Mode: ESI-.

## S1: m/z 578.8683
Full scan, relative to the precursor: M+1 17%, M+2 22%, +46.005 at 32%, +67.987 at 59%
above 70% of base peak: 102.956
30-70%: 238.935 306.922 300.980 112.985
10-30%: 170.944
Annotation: Likely inorganic or metal-containing ion. It comes off at 471 s. Collision energy 40.

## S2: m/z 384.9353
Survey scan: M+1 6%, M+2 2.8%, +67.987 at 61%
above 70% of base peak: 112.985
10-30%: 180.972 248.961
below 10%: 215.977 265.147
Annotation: Likely salt cluster ion: C6O6F9Na2-. It comes off at 475 s. Collision energy 40.

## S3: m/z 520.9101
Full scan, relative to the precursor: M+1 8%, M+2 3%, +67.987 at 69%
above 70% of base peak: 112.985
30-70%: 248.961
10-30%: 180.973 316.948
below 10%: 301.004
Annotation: Likely inorganic or metal-containing ion. It comes off at 471 s. Collision energy 40.

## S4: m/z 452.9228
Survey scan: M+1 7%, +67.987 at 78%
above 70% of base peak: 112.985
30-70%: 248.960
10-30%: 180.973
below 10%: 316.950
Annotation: Likely inorganic or metal-containing ion. It comes off at 474 s. Collision energy 40.

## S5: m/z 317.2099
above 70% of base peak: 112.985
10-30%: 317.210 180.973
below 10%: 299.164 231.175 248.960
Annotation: Ion formula C18H30NaO3-; adduct and structure open. Another ion of the same compound would help confirm this. Some main peaks are unassigned, so the spectrum may be mixed. The spectrum may be mixed. It comes off at 472 s. Collision energy 40.

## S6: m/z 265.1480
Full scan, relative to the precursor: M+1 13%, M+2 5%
above 70% of base peak: 265.148 [C12H25O4S- precursor] 96.959 [HO4S-]
Annotation: [M-H]- of C12H26O4S; probably Dodecyl sulfate, CCCCCCCCCCCCOS(=O)(=O)O or a near isomer. Class: Organic sulfuric acids and derivatives. This scan alone may not settle the call. It comes off at 471 s. Collision energy 40.
Candidates for C12H26O4S [M-H]-, with the chance of each: Dodecyl sulfate, CCCCCCCCCCCCOS(=O)(=O)O: 74%; not listed: 26%

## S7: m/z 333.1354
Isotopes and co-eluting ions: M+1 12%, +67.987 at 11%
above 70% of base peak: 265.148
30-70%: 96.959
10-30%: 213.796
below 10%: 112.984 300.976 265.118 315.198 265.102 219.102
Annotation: Ion formula C13H26NaO6S-; adduct and structure open. Another ion of the same compound would help confirm this. It comes off at 471 s. Collision energy 40.

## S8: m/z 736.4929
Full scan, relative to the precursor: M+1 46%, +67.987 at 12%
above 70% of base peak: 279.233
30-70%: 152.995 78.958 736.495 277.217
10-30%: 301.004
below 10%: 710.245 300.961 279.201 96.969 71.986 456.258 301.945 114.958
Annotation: Tentative composition C41H71NO8P-. This scan alone may not settle the call. It comes off at 472 s. Collision energy 40.

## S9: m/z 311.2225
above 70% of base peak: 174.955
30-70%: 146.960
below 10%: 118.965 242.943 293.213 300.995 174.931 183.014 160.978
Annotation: Tentative composition C18H31O4-. Another ion of the same compound would help confirm this. Some main peaks are unassigned, so the spectrum may be mixed. The spectrum may be mixed. It comes off at 475 s. Collision energy 40.

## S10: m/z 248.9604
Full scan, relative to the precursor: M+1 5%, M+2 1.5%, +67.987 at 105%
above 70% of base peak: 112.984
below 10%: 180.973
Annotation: Likely salt cluster ion: C4O4F6Na-. It comes off at 471 s. Collision energy 40.

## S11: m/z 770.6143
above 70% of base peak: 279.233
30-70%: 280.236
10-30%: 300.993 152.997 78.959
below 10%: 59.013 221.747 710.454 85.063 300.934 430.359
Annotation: Tentative composition C44H84NO9-. This scan alone may not settle the call. Some main peaks are unassigned, so the spectrum may be mixed. The spectrum may be mixed. It comes off at 473 s. Collision energy 40.

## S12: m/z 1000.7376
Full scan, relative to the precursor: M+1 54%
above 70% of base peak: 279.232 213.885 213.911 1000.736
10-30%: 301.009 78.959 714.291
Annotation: Tentatively CCCCCC=CCC=CCCCCCCCC(=O)NCCOP(=O)(O)OCC(COC(=O)CCCCCCCC=CCC=CCCCCC)OC(=O)CCCCCCCC=CC=CCCCCCC or a related isomer (C59H104NO9P, [M-H]-). It comes off at 472 s. Collision energy 40.

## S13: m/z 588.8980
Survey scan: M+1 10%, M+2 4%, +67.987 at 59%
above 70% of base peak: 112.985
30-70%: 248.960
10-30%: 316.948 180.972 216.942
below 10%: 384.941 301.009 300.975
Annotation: Likely inorganic or metal-containing ion. It comes off at 471 s. Collision energy 40.

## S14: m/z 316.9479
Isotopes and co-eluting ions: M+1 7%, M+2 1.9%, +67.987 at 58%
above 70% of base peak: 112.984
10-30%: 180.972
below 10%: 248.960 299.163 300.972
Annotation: Likely salt cluster ion: C5HO6F6Na2-. It comes off at 473 s. Collision energy 40.

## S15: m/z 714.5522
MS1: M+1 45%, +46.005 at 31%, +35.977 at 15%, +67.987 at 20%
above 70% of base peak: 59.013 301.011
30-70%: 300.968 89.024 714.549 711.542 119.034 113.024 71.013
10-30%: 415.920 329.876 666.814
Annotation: A weak lead: HexCer 34:1;O3, C40H77NO9, [M-H]-. It comes off at 472 s. Collision energy 40.

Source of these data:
Sample origin: Triticum aestivum
Acquired on: Thermo Q Exactive HF-X Orbitrap
Study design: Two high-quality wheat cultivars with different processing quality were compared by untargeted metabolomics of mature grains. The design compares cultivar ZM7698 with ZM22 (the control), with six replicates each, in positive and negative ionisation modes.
Strain: Zhoumai 22
Extract: 80% methanol
Method: negative polarity, C18
Material: grain
Sample metadata: chromatography: Reversed phase; Thermo Hypersil GOLD C18 (100 x 2.1mm, 1.9um)
Project: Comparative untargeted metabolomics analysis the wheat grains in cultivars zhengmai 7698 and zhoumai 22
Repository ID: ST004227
